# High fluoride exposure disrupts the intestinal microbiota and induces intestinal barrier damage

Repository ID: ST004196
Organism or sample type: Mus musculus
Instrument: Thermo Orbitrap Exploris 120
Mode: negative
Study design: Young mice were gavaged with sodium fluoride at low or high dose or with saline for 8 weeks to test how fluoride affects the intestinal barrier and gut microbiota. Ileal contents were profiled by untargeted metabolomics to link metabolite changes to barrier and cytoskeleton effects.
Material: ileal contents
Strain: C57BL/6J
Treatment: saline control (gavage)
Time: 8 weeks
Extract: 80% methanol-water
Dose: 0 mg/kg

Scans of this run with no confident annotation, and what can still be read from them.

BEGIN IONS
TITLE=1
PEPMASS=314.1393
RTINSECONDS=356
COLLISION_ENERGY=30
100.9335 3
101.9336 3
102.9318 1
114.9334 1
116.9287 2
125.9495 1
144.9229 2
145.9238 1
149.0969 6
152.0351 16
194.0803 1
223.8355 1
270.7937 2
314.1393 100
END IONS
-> Likely formula C18H21NO4 ([M-H]-, ion C18H20NO4-).
Candidates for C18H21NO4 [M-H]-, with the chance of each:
0.12 Cc1cc([N+](=O)[O-])cc(Cc2cc(C(C)(C)C)ccc2O)c1O (in silico)
0.88 other
Annotated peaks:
314.1393 C18H20NO4- (precursor)
152.0351 C7H6NO3-
149.0969 C10H13O-

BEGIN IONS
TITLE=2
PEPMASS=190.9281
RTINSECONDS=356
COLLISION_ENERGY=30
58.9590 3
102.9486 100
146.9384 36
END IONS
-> Reads as inorganic or metal-containing ion.

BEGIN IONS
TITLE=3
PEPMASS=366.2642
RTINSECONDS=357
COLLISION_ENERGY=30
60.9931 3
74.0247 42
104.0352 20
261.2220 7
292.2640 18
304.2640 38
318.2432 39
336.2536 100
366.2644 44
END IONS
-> A weak lead: FA 18:2 amide of serine, C21H37NO4, [M-H]-.
Annotated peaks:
366.2644 C21H36NO4- (precursor)
336.2536 C20H34NO3-
318.2432 C20H32NO2-
304.2640 C20H34NO-
292.2640 C19H34NO-
261.2220 C18H29O-
104.0352 C3H6NO3-
74.0247 C2H4NO2-

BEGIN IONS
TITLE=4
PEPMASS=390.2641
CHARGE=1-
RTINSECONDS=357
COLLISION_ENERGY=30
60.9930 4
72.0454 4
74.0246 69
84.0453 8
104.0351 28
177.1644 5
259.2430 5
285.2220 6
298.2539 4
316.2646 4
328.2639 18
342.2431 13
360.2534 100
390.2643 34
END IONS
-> A weak lead: FA 20:4 amide of serine, C23H37NO4, [M-H]-.
Annotated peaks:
390.2643 C23H36NO4- (precursor)
360.2534 C22H34NO3-
342.2431 C22H32NO2-
328.2639 C22H34NO-
316.2646 C21H34NO-
298.2539 C21H32N-
285.2220 C20H29O-
259.2430 C19H31-
177.1644 C13H21-
104.0351 C3H6NO3-
84.0453 C4H6NO-
74.0246 C2H4NO2-
72.0454 C3H6NO-

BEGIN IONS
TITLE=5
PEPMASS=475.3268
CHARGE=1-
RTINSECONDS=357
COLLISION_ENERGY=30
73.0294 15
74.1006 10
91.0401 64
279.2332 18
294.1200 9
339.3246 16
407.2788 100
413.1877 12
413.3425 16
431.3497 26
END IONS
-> [M+HCOO]- of C24H46O6; a weak lead is Sorbitan stearate, CCCCCCCCCCCCCCCCCC(=O)OCC(O)C1OCC(O)C1O or something close to it. This scan alone may not settle the call.
Candidates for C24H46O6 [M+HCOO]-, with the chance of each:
0.19 Sorbitan stearate, CCCCCCCCCCCCCCCCCC(=O)OCC(O)C1OCC(O)C1O
0.03 CC(C)CCCCCCCCCCCCCCC(=O)OCC(O)C1OCC(O)C1O
0.78 other
Annotated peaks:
407.2788 C24H39O5-
279.2332 C18H31O2-
91.0401 C3H7O3-
73.0294 C3H5O2-

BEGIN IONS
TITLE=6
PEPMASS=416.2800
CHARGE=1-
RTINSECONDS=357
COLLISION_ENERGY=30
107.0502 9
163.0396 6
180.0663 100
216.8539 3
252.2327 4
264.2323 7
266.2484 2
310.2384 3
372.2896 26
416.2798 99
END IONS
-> A weak lead: FA 16:1 amide of tyrosine, C25H39NO4, [M-H]-.
Annotated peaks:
416.2798 C25H38NO4- (precursor)
372.2896 C24H38NO2-
264.2323 C17H30NO-
252.2327 C16H30NO-
180.0663 C9H10NO3-
163.0396 C9H7O3-
107.0502 C7H7O-

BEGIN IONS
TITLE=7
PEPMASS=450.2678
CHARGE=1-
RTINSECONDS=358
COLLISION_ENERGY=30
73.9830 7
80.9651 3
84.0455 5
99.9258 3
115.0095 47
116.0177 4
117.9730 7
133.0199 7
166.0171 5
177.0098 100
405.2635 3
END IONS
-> [M-H]- of C25H41NO4S, probably CC(=O)NC(CS(=O)CC=C(C)CCC=C(C)CCC=C(C)CCC=C(C)C)C(=O)O.
Candidates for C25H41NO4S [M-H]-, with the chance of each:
0.72 CC(=O)NC(CS(=O)CC=C(C)CCC=C(C)CCC=C(C)CCC=C(C)C)C(=O)O
0.28 other
Annotated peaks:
166.0171 C4H8NO4S-
116.0177 C4H6NOS-
84.0455 C4H6NO-

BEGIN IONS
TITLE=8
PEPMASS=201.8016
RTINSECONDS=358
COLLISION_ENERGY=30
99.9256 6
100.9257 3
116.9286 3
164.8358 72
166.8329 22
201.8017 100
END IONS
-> Reads as inorganic or metal-containing ion.

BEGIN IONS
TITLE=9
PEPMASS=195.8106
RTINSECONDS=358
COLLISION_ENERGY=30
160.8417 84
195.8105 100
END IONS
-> Reads as inorganic or metal-containing ion. This scan alone may not settle the call.

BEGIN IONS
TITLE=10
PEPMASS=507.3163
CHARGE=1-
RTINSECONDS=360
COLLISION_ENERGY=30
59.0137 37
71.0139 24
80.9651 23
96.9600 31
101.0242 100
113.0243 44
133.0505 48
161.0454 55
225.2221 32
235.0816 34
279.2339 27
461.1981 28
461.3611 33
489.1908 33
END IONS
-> No confident match or formula.

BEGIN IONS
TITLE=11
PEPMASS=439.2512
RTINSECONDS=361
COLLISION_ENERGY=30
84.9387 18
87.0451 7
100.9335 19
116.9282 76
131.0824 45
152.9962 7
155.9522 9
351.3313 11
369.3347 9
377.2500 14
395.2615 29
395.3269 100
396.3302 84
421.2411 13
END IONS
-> Neutral losses: H2O to 421.2411, CO2 to 395.2615.

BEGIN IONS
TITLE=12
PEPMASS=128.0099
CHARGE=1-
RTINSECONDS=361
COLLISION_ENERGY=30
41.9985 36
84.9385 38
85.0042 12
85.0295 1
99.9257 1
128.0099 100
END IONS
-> Ion formula C3H2N3O3-; adduct and structure open.
Annotated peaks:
128.0099 C3H2N3O3- (precursor)
85.0042 C2HN2O2-
41.9985 CNO-

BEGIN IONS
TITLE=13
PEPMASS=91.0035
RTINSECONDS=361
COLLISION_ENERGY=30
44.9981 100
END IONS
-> Ion formula C2H3O4-; adduct and structure open. This scan alone may not settle the call.
Annotated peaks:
44.9981 CHO2-

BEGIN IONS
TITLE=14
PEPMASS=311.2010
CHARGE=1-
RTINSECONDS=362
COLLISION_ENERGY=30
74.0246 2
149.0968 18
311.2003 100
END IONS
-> Likely formula C21H28O2 ([M-H]-, ion C21H27O2-). Likely class: Benzene and substituted derivatives. This scan alone may not settle the call.
Annotated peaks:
311.2003 C21H27O2- (precursor)
149.0968 C10H13O-

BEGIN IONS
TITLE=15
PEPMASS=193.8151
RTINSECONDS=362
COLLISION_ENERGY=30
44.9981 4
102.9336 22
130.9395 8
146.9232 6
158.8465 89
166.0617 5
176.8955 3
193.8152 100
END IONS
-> Reads as inorganic or metal-containing ion.

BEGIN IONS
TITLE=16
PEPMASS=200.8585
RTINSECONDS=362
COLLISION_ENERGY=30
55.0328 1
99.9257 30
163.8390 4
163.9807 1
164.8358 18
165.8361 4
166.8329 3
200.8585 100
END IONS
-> Reads as inorganic or metal-containing ion.

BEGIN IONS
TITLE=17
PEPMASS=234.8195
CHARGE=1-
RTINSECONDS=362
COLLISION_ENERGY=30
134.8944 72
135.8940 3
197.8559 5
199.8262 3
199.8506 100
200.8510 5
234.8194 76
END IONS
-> Reads as inorganic or metal-containing ion.

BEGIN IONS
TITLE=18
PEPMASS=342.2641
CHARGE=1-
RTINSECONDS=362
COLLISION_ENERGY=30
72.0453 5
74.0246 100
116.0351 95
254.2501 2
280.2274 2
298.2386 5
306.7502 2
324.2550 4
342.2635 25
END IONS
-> Likely formula C19H37NO4 ([M-H]-, ion C19H36NO4-).
Annotated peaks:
342.2635 C19H36NO4- (precursor)
298.2386 C17H32NO3-
116.0351 C4H6NO3-
74.0246 C2H4NO2-
72.0453 C3H6NO-

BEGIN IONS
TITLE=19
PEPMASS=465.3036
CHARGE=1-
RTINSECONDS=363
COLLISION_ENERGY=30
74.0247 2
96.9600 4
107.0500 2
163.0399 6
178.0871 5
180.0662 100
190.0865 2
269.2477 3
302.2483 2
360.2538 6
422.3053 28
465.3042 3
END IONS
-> Ion formula C27H45O4S-; adduct and structure open. This scan alone may not settle the call. Much of the strong signal is not assigned to this ion.

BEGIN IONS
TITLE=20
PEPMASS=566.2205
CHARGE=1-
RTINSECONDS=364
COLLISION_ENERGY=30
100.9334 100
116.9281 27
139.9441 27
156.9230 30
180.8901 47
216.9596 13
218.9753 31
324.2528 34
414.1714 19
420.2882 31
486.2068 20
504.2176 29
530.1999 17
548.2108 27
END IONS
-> Neutral losses: H2O to 548.2108, 2 H2O to 530.1999.

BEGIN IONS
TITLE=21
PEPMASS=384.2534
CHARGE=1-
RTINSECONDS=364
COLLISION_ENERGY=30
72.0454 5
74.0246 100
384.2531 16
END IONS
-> Likely the lipid FA 22:6 amide of glycine (C24H35NO3, [M-H]-).
Annotated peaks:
384.2531 C24H34NO3- (precursor)
74.0246 C2H4NO2-
72.0454 C3H6NO-

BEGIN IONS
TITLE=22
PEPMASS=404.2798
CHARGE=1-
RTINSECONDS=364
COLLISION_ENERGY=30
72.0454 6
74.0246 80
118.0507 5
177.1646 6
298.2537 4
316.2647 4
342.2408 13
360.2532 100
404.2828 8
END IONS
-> Likely the lipid FA 20:4 amide of threonine (C24H39NO4, [M-H]-).
Annotated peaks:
404.2828 C24H38NO4- (precursor)
360.2532 C22H34NO3-
316.2647 C21H34NO-
177.1646 C13H21-
118.0507 C4H8NO3-
74.0246 C2H4NO2-
72.0454 C3H6NO-

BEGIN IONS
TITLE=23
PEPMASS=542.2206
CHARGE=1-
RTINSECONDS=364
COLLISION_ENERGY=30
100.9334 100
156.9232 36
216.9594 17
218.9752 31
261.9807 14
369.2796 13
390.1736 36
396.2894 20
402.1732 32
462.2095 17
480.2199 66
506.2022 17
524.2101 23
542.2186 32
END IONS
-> Neutral losses: H2O to 524.2101.

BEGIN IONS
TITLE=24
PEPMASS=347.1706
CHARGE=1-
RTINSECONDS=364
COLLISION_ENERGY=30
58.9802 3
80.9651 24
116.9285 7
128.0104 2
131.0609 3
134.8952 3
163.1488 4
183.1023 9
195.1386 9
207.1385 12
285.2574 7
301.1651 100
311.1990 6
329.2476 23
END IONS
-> Best ion formula, uncertain: C16H27O8-.
Annotated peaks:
301.1651 C15H25O6-
207.1385 C13H19O2-
195.1386 C12H19O2-
183.1023 C10H15O3-
163.1488 C12H19-

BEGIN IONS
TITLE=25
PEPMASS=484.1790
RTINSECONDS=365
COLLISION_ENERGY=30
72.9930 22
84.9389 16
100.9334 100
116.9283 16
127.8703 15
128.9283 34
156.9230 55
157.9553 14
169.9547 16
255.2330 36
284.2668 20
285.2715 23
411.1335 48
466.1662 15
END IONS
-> No annotation.

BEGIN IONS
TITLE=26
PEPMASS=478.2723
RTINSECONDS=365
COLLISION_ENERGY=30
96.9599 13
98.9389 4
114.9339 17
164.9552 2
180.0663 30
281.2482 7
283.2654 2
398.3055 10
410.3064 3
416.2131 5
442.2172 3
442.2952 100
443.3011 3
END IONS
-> A weak lead: FA 18:2 amide of tyrosine, C27H41NO4, [M+Cl]-.
Annotated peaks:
442.2952 C27H40NO4-
398.3055 C26H40NO2-
281.2482 C18H33O2-
180.0663 C9H10NO3-

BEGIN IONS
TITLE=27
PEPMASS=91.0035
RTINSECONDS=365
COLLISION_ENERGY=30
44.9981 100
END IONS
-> Ion formula C2H3O4-; adduct and structure open. This scan alone may not settle the call.
Annotated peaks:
44.9981 CHO2-

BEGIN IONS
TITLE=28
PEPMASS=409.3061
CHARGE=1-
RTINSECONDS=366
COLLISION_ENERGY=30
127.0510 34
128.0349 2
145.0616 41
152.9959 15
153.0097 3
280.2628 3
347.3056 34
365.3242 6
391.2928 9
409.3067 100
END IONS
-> A weak lead: FA 18:1 amide of glutamine, C23H42N2O4, [M-H]-.
Annotated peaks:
409.3067 C23H41N2O4- (precursor)
347.3056 C22H39N2O-
145.0616 C5H9N2O3-
128.0349 C5H6NO3-
127.0510 C5H7N2O2-

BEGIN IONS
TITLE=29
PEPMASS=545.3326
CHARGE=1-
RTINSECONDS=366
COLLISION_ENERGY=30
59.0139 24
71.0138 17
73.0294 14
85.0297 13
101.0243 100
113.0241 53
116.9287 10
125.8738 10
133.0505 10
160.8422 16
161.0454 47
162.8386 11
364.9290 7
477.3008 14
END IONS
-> Likely formula C27H48O8 ([M+HCOO]-, ion C28H49O10-).
Annotated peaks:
161.0454 C6H9O5-
133.0505 C5H9O4-
113.0241 C5H5O3-
101.0243 C4H5O3-
85.0297 C4H5O2-
73.0294 C3H5O2-
71.0138 C3H3O2-
59.0139 C2H3O2-
